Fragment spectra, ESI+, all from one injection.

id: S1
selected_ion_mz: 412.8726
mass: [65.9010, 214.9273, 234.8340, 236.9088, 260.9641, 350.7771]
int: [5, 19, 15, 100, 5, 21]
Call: Likely inorganic or metal-containing ion. (p = 0.80). It comes off at 990 s. Collision energy 40.

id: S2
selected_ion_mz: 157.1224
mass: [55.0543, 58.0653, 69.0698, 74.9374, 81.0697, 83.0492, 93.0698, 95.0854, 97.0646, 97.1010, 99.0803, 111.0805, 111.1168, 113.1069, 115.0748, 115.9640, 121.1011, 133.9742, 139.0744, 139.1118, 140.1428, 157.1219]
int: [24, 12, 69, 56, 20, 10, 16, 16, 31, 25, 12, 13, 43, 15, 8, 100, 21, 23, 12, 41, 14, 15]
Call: Fragments: 111.1168 C8H15+, 69.0698 C5H9+. Ion C9H17O2+, likely [M+H]+ of C9H16O2; structure open. (p = 0.96). It comes off at 992 s. Collision energy 40.
Ranked candidates for C9H16O2 [M+H]+: Delta-nonalactone, CCCCC1CCCC(=O)O1 0.07 | Hept-trans-2-en-1-yl acetate, CCCCC=CCOC(C)=O 0.07 | hex-2-en-1-yl propanoate, CCCC=CCOC(=O)CC 0.04 | Allyl hexanoate, C=CCOC(=O)CCCCC 0.03 | none of these 0.79

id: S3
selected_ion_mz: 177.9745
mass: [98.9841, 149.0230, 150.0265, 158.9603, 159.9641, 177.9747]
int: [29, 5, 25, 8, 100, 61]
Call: Composition CH7O6P2+; not identified further. The selected precursor is its M+1 isotope peak. It comes off at 990 s. Collision energy 40.

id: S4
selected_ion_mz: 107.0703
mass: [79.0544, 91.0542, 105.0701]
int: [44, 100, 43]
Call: Ion C4H11O3+, likely [M+H]+ of C4H10O3; structure open. Some main peaks are unassigned, so the spectrum may be mixed. It comes off at 986 s. Collision energy 40.

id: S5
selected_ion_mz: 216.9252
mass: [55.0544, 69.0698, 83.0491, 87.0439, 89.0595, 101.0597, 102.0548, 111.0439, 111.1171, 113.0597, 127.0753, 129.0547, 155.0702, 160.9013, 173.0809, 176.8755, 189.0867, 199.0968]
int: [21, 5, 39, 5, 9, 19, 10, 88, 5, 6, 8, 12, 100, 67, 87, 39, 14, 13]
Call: Unknown. The spectrum may be mixed. It comes off at 986 s. Collision energy 40.

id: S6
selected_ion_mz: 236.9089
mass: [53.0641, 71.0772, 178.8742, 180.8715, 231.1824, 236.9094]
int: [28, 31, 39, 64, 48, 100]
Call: Tentative composition CH5KNaO6P2+. This ion alone may not settle the call. It comes off at 987 s. Collision energy 40.

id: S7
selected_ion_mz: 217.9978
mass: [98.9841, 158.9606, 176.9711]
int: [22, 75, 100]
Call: Fragment formulas: 176.9711 CH7O6P2+, 158.9606 CH5O5P2+. Tentative composition C3H10NO6P2+. Likely class: Organic phosphonic acids and derivatives. (p = 0.68). It comes off at 987 s. Collision energy 40.

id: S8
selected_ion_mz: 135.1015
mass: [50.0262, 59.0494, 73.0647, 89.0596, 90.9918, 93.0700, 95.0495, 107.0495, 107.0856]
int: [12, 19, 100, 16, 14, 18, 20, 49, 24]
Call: Composition C6H15O3+; not identified further. This scan alone may not settle the call. It comes off at 989 s. Collision energy 40.

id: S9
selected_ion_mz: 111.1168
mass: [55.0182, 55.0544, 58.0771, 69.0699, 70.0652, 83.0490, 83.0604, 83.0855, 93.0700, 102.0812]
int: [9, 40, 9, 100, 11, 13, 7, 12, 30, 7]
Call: Losses from the precursor: C3H6 to 69.0699, C4H8 to 55.0544. Small ions: 83.0855 C6H11+, 69.0699 C5H9+, 55.0544 C4H7+. The spectrum may be mixed. It comes off at 985 s. Collision energy 40.

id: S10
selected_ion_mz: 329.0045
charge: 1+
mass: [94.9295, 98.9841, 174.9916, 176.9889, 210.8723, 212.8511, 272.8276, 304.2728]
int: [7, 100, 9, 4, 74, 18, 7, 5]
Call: Tentative composition C9H19Cl3O4P+. Likely class: Organic phosphoric acids and derivatives. The selected precursor is its M+2 isotope peak. (p = 0.82) The spectrum may be mixed. It comes off at 991 s. Collision energy 40.

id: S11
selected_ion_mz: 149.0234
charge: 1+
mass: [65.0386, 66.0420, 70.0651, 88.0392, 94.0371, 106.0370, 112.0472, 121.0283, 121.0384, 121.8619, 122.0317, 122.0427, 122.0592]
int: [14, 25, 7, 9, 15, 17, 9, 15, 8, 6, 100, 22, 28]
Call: Tentative composition C8H5O3+. Some main peaks are unassigned, so the spectrum may be mixed. It comes off at 989 s. Collision energy 40.

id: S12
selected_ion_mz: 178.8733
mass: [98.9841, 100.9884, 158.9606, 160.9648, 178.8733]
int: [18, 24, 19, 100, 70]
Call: Likely inorganic or metal-containing ion. (p = 0.80). It comes off at 991 s. Collision energy 40.

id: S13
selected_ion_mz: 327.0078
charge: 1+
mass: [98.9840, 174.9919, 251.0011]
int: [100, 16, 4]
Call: Tentative composition C9H19Cl3O4P+. Likely class: Organic phosphoric acids and derivatives. (p = 0.88). It comes off at 989 s. Collision energy 40.
Ranked candidates for C9H18Cl3O4P [M+H]+: Tris(1-chloro-2-propyl)phosphate, CC(CCl)OP(=O)(OC(C)CCl)OC(C)CCl 0.30 | Tris(2-chloropropyl) phosphate, CC(Cl)COP(=O)(OCC(C)Cl)OCC(C)Cl 0.04 | none of these 0.66

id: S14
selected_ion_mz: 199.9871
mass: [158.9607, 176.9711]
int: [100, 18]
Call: Tentative composition C3H8NO5P2+. This scan alone may not settle the call. (p = 0.82). It comes off at 987 s. Collision energy 40.

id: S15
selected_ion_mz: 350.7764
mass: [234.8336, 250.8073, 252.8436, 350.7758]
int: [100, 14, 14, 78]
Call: Likely inorganic or metal-containing ion. (p = 0.80). It comes off at 987 s. Collision energy 40.

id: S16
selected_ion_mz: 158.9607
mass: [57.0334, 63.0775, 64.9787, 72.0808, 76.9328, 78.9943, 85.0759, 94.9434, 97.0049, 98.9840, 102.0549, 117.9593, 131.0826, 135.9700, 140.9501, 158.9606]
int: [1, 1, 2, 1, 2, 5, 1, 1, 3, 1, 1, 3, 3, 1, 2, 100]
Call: Composition CH5O5P2+; not identified further. This ion alone may not settle the call. It comes off at 992 s. Collision energy 40.

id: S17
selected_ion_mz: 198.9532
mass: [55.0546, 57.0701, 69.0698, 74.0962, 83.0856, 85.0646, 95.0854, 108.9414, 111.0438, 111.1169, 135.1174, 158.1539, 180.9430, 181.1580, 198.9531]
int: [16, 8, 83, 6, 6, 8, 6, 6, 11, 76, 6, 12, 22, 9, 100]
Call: Composition CH6NaO6P2+; not identified further. Some main peaks are unassigned, so the spectrum may be mixed. The spectrum may be mixed. It comes off at 986 s. Collision energy 40.

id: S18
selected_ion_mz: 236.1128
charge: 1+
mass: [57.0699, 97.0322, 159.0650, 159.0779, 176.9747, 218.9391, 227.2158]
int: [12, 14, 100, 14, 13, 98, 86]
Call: Composition C9H18NO6+; not identified further. This scan alone may not settle the call. Some main peaks are unassigned, so the spectrum may be mixed. It comes off at 992 s. Collision energy 40.

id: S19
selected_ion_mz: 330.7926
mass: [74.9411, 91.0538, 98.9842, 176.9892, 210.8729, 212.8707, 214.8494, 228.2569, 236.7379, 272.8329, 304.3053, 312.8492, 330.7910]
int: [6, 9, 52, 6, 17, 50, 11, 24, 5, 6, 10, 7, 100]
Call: Likely inorganic or metal-containing ion. (p = 0.65). It comes off at 990 s. Collision energy 40.

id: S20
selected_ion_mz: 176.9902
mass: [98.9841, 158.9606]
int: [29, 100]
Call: Likely inorganic or metal-containing ion. (p = 0.80) The spectrum may be mixed. It comes off at 992 s. Collision energy 40.

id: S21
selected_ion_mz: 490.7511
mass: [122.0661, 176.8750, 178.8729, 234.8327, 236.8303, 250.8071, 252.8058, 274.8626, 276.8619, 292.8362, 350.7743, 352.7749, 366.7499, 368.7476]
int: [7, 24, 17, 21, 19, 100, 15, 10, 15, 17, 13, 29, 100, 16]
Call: Likely inorganic or metal-containing ion. (p = 0.80). It comes off at 988 s. Collision energy 40.

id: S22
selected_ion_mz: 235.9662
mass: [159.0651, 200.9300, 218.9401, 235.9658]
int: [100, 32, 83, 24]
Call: Likely inorganic or metal-containing ion. (p = 0.80) The spectrum may be mixed. It comes off at 990 s. Collision energy 40.

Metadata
Acquired on: Thermo Q Exactive HF-X Orbitrap
Sample metadata: method: data-dependent MS/MS, positive mode; run type: pooled QC; material: Brain; chromatography: HILIC; SeQuant ZIC- pHILIC (150 x 2.1mm,5um)
Study: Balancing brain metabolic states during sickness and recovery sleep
